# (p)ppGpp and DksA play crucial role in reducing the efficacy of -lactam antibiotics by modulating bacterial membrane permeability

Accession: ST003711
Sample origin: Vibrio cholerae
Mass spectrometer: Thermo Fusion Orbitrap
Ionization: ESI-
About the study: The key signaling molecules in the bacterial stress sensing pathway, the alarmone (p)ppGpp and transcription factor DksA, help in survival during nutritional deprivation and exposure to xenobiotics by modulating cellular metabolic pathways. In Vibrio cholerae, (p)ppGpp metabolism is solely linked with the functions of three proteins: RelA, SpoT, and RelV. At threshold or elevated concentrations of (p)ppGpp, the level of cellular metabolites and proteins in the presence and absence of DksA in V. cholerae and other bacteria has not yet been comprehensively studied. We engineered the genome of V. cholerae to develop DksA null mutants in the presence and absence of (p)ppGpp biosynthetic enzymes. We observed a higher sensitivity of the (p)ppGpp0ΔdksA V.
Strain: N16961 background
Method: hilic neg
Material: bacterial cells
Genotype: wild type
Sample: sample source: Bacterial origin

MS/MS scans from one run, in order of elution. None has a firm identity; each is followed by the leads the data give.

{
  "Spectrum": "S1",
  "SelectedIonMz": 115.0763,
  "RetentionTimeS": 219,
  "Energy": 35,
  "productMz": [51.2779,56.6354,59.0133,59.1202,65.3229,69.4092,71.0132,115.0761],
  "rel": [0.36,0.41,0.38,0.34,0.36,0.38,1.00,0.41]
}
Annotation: Likely formula C6H12O2 ([M-H]-, ion C6H11O2-). Some main peaks are unassigned, so the spectrum may be mixed.

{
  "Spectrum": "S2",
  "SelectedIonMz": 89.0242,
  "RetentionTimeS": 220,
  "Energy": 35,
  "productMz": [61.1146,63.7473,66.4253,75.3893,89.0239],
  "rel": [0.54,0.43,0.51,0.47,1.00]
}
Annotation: Best ion formula, uncertain: C3H5O3-. Possibly formed in the source. Some main peaks are unassigned, so the spectrum may be mixed.

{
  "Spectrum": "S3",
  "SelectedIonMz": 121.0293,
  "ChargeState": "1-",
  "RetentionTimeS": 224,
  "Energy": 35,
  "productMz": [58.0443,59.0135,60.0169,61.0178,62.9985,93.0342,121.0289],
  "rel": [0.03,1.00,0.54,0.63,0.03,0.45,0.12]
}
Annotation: Likely formula C7H6O2 ([M-H]-, ion C7H5O2-).

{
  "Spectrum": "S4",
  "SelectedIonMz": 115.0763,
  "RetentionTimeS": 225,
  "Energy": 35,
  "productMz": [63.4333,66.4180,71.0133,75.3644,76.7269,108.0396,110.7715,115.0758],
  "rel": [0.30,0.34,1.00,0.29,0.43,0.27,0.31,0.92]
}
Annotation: Ion formula C6H11O2-; adduct and structure open. A better scan would help confirm this. Some main peaks are unassigned, so the spectrum may be mixed.

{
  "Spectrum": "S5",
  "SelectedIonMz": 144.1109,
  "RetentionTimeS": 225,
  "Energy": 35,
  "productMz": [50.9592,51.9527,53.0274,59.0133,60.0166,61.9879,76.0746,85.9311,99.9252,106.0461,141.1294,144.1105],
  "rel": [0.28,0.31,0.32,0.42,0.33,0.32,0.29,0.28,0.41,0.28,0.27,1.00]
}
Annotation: Best ion formula, uncertain: C8H15O2-. The selected precursor is its M+1 isotope peak.

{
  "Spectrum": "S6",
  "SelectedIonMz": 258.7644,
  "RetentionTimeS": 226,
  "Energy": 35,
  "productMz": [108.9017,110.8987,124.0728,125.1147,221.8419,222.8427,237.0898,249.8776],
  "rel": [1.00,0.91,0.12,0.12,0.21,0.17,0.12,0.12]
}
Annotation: Reads as inorganic or metal-containing ion.

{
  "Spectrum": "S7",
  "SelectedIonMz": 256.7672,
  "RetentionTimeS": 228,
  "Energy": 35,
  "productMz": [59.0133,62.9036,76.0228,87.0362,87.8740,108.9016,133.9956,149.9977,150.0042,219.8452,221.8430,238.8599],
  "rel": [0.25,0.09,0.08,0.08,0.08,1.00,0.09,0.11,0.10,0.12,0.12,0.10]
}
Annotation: Reads as inorganic or metal-containing ion. The spectrum may be mixed.

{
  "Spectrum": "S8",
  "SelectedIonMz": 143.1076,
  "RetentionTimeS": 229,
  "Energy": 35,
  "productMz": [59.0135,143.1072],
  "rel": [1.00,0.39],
  "assignment": ["C2H3O2- loss of C6H12","precursor"]
}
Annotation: Likely formula C8H16O2 ([M-H]-, ion C8H15O2-). A better scan would help confirm this.
Structure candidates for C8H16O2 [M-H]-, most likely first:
Hexyl acetate, CCCCCCOC(C)=O 0.22
none of these 0.78

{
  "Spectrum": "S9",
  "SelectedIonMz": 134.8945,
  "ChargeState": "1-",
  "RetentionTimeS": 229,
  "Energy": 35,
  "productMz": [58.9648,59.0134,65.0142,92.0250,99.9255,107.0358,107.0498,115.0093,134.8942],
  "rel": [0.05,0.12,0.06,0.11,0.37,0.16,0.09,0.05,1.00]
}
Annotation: No formula scored well. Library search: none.

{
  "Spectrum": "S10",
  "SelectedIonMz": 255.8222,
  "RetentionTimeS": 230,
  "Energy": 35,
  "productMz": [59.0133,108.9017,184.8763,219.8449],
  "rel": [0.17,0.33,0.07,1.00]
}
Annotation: Reads as inorganic or metal-containing ion. The spectrum may be mixed.

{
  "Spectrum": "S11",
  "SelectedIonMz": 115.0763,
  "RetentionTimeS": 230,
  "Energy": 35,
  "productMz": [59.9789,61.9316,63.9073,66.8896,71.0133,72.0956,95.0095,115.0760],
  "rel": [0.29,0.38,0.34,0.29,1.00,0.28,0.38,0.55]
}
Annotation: Ion formula C6H11O2-; adduct and structure open. A better scan would help confirm this. Some main peaks are unassigned, so the spectrum may be mixed.

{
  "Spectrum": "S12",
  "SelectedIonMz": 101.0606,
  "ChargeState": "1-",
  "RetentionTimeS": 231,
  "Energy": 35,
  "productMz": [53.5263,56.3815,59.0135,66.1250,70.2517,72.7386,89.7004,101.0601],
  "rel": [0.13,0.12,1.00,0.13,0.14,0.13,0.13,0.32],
  "assignment": ["","","C2H3O2- loss of C3H6","","","","","precursor"]
}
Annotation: Likely formula C5H10O2 ([M-H]-, ion C5H9O2-). A better scan would help confirm this.

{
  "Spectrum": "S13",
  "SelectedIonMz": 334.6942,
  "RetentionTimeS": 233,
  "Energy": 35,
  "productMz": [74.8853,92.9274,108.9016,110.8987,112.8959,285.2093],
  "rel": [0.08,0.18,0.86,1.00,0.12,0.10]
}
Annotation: Reads as inorganic or metal-containing ion.

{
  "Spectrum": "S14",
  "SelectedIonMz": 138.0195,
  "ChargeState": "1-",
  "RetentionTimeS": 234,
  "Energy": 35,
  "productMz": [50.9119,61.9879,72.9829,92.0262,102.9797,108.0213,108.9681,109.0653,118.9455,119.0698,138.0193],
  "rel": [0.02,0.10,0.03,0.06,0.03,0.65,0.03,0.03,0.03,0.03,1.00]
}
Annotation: Ion formula C6H4NO3-; adduct and structure open.

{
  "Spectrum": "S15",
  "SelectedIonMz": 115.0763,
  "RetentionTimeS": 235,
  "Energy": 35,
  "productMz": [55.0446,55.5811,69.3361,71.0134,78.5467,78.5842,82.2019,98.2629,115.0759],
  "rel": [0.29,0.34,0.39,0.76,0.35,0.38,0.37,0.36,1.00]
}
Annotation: Ion formula C6H11O2-; adduct and structure open. A better scan would help confirm this. Some main peaks are unassigned, so the spectrum may be mixed.

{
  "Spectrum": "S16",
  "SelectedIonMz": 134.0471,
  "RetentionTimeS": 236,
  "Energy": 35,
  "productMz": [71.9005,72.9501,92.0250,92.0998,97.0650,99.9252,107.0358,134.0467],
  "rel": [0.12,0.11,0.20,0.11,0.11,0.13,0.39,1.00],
  "assignment": ["","","C4H2N3- loss of CH2N2","","","","C4H3N4- loss of HCN","precursor"]
}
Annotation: Likely formula C5H5N5 ([M-H]-, ion C5H4N5-). A better scan would help confirm this.
Structure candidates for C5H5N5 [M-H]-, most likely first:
Adenine, Nc1nc[nH]c2ncnc1-2 0.29
none of these 0.71

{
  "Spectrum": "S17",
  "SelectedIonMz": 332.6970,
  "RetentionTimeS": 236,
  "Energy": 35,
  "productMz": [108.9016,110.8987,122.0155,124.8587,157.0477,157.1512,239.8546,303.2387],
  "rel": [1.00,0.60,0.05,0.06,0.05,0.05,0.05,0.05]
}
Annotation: Reads as inorganic or metal-containing ion.

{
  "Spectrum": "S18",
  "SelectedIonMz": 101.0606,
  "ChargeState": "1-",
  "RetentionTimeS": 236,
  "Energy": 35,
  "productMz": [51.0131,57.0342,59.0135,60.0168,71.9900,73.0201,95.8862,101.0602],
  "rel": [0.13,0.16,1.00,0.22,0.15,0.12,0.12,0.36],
  "assignment": ["","C3H5O- loss of C2H4O","C2H3O2- loss of C3H6","","","","","precursor"]
}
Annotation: Likely formula C5H10O2 ([M-H]-, ion C5H9O2-). A better scan would help confirm this.
Structure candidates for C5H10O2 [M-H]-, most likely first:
Propyl acetate, CCCOC(C)=O 0.17
Isopropyl acetate, CC(=O)OC(C)C 0.06
Methyl butyrate, CCCC(=O)OC 0.04
none of these 0.73

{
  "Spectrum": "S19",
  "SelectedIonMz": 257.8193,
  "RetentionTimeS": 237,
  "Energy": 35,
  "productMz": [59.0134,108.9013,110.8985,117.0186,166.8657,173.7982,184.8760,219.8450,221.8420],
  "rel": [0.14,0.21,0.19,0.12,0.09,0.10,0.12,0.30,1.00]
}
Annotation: Reads as inorganic or metal-containing ion.

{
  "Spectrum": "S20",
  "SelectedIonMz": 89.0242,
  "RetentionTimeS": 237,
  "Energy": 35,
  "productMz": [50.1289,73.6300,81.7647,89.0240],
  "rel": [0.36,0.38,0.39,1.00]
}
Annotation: Ion formula C3H5O3-; adduct and structure open. Possibly formed in the source. Some main peaks are unassigned, so the spectrum may be mixed.

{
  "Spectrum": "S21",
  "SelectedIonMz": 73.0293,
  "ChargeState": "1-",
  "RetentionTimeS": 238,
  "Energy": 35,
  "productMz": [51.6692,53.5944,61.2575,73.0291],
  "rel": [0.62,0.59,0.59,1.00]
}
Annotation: Best ion formula, uncertain: C3H5O2-. Possibly formed in the source.

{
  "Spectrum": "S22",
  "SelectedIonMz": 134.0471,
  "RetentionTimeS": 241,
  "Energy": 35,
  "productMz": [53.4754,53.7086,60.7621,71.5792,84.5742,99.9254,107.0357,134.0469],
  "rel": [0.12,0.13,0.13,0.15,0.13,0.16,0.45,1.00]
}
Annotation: Ion formula C5H4N5-; adduct and structure open. A better scan would help confirm this.
